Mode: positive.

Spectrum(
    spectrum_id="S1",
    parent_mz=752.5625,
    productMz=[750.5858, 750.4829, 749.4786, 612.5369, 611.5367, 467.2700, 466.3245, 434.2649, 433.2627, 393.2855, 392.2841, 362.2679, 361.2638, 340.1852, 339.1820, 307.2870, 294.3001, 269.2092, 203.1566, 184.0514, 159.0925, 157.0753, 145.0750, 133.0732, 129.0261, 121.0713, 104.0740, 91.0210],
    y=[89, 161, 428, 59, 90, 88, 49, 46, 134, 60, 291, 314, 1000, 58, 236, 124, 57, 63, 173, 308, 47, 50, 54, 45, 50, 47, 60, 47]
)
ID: Best ion formula, uncertain: C43H79NO7P+. This scan alone may not settle the call. Eluted at 477 s.

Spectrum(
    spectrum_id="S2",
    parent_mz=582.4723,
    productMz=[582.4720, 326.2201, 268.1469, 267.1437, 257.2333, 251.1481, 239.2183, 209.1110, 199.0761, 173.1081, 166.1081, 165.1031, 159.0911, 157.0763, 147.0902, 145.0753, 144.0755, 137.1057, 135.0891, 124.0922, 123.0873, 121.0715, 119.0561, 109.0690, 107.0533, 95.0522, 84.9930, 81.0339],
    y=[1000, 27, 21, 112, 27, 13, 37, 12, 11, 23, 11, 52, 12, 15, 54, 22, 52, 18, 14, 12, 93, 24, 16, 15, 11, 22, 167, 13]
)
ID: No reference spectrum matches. No formula scored well. By mass alone: 157.0763 C10H9N2+, 81.0339 C5H5O+. Eluted at 481 s.

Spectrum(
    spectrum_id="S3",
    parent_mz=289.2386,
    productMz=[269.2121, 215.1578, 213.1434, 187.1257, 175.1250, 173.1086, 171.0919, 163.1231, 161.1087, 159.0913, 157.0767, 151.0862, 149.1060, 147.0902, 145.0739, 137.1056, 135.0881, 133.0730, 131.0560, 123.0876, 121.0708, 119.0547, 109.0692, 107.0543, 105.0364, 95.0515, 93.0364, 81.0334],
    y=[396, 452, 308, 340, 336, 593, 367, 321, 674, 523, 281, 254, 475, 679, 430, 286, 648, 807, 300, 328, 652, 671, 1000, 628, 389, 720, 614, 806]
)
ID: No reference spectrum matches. No formula scored well. By mass alone: 163.1231 C10H15N2+, 81.0334 C5H5O+. Eluted at 473 s.

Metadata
Species: Sarcophyton glaucum
Mass spectrometer: maXis
Run details: method: C18 reverse phase, ESI positive, maXis; latitude and longitude as deposited: 7.18 N, 134.36 E; strain: S. glaucum clade F; material: soft coral crude extract; extract: dichloromethane-methanol (1:1); setting: Wonder Channel
Dataset: Sarcophyton coral samples from Palau
